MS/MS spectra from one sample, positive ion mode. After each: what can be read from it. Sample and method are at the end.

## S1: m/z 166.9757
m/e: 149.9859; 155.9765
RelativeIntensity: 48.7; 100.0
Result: Likely inorganic or metal-containing ion. Estimated probability 0.80. Retention 445 s.

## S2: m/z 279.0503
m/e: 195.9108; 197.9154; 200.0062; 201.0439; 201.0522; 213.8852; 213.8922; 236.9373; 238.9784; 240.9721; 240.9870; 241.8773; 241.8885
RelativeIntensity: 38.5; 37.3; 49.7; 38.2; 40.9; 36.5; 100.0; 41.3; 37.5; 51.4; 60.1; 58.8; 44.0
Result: Likely inorganic or metal-containing ion. Estimated probability 0.65. Retention 431 s.

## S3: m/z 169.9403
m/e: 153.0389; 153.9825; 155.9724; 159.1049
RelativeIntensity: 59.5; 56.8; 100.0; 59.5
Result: Likely inorganic or metal-containing ion. This scan alone may not settle the call. Estimated probability 0.78. Retention 439 s.

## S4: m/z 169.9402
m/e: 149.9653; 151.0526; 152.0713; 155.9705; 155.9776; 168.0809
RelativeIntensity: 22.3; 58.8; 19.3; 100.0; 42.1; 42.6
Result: Likely inorganic or metal-containing ion. This scan alone may not settle the call. Estimated probability 0.78. Retention 446 s.

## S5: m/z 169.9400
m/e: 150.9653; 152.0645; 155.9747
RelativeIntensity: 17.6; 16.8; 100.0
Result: Likely inorganic or metal-containing ion. This scan alone may not settle the call. Estimated probability 0.78. Retention 436 s.

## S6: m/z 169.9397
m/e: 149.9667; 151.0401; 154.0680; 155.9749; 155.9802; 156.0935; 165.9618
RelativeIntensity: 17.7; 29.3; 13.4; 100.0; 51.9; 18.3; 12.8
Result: Likely inorganic or metal-containing ion. Estimated probability 0.65. Retention 433 s.

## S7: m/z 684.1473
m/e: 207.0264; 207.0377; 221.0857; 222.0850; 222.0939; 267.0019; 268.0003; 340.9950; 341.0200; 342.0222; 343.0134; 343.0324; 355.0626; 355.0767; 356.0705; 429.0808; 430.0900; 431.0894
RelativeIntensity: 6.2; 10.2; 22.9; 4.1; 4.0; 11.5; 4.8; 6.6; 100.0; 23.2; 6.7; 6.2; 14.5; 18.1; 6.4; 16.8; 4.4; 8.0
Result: Likely siloxane background ion. Estimated probability 0.95. Retention 707 s.

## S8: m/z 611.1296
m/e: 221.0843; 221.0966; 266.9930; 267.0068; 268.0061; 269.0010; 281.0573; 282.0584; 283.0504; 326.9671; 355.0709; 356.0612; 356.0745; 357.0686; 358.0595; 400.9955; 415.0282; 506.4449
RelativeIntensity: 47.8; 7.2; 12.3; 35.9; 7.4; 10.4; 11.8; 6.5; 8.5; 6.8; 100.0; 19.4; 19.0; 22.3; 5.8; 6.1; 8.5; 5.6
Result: Likely siloxane background ion. Estimated probability 0.95. Retention 673 s.

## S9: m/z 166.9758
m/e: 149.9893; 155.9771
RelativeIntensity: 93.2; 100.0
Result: Likely inorganic or metal-containing ion. This scan alone may not settle the call. Estimated probability 0.73. Retention 430 s.

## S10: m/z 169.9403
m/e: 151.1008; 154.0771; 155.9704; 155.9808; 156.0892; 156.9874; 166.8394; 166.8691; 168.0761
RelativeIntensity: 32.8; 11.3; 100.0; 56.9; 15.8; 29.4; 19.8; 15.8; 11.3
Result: Likely inorganic or metal-containing ion. Estimated probability 0.65. Retention 456 s.

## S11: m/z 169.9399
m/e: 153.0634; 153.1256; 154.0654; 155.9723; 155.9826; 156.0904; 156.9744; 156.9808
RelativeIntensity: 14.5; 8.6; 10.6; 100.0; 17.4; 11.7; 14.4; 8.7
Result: Likely inorganic or metal-containing ion. This scan alone may not settle the call. Estimated probability 0.78. Retention 420 s.

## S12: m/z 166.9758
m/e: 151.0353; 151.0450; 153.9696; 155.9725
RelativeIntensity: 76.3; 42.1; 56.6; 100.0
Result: Likely inorganic or metal-containing ion. This scan alone may not settle the call. Estimated probability 0.60. Retention 428 s.

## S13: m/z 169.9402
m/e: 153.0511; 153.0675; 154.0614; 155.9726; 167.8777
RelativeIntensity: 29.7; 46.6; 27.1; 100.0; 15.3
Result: Likely inorganic or metal-containing ion. This scan alone may not settle the call. Estimated probability 0.77. Retention 444 s.

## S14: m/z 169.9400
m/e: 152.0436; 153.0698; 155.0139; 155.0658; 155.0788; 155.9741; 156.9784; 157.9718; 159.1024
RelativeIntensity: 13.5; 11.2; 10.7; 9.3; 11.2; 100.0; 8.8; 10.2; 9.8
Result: Likely inorganic or metal-containing ion. This scan alone may not settle the call. Estimated probability 0.78. Retention 438 s.

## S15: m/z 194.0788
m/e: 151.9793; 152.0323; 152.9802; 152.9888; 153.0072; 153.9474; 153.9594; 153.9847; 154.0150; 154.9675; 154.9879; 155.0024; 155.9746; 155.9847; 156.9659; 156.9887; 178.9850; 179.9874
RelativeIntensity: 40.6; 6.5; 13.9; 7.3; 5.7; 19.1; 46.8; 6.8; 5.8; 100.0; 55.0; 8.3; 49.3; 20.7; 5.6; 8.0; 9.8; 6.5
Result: Likely inorganic or metal-containing ion. This scan alone may not settle the call. Estimated probability 0.73. Retention 424 s.

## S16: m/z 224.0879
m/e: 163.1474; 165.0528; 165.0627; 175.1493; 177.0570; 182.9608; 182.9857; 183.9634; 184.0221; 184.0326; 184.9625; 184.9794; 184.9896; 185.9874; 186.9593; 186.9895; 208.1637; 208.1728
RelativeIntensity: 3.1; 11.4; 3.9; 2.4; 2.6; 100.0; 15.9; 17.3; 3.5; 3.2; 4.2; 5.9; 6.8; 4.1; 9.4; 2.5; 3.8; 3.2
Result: Likely inorganic or metal-containing ion. Estimated probability 0.80. Retention 430 s.

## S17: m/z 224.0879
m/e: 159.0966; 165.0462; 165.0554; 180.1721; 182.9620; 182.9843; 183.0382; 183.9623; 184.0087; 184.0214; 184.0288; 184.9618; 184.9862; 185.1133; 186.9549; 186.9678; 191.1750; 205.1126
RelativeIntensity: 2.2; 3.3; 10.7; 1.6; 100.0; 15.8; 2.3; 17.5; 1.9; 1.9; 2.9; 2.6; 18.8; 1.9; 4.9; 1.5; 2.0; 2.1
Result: Likely inorganic or metal-containing ion. Estimated probability 0.80. Retention 434 s.

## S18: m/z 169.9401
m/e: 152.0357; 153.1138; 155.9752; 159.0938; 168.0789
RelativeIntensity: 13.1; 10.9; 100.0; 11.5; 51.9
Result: Likely inorganic or metal-containing ion. This scan alone may not settle the call. Estimated probability 0.78. Retention 427 s.

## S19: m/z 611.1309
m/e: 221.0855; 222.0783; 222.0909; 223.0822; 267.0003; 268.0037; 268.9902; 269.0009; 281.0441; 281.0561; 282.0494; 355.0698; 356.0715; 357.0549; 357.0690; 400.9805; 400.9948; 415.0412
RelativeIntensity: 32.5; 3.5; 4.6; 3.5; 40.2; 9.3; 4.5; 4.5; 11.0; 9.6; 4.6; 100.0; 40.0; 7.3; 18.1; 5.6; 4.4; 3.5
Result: Likely siloxane background ion. Estimated probability 0.95. Retention 655 s.

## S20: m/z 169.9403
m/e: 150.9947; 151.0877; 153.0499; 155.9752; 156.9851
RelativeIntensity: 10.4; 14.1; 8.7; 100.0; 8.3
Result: Likely inorganic or metal-containing ion. This scan alone may not settle the call. Estimated probability 0.77. Retention 441 s.

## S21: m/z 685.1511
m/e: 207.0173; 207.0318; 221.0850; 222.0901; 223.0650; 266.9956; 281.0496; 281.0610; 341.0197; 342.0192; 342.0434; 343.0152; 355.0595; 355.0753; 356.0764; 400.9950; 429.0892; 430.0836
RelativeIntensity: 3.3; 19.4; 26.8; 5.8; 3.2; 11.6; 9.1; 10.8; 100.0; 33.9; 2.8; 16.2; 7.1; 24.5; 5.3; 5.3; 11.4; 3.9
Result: Likely siloxane background ion. Estimated probability 0.95. Retention 708 s.

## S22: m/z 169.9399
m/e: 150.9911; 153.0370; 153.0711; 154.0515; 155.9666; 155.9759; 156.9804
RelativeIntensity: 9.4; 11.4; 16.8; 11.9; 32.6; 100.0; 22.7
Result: Likely inorganic or metal-containing ion. Estimated probability 0.80. Retention 422 s.

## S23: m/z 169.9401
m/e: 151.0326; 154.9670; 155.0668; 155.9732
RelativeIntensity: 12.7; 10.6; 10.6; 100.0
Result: Likely inorganic or metal-containing ion. Estimated probability 0.65. Retention 429 s.

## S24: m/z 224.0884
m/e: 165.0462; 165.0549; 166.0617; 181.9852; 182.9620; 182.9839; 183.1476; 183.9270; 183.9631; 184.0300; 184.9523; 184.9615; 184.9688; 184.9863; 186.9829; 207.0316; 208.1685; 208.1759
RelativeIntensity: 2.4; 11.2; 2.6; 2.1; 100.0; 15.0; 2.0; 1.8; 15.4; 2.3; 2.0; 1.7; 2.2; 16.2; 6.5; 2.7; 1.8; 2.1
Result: Likely inorganic or metal-containing ion. Estimated probability 0.80. Retention 447 s.

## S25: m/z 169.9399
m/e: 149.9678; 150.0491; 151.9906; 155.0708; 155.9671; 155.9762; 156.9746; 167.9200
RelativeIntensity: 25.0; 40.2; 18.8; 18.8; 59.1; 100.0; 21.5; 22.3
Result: Likely inorganic or metal-containing ion. This scan alone may not settle the call. Estimated probability 0.78. Retention 424 s.

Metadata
Sample origin: Zostera marina
Preparation in this study: Extracts dissolved in MeOH:water 1:1 at 1 mg/mL, 1 uL injected on Acquity UPLC HSS T3 C18 column, water/acetonitrile formic acid gradient, Xevo G2-XS QTOF, DDA MS/MS.
Extract: leaf surface, isopropanol dipping
Material: leaf
Method: UPLC-QTOF DDA MS/MS, 1 uL injection
Project: Zostera 171106 CDWpeak 150-1200mz
MassIVE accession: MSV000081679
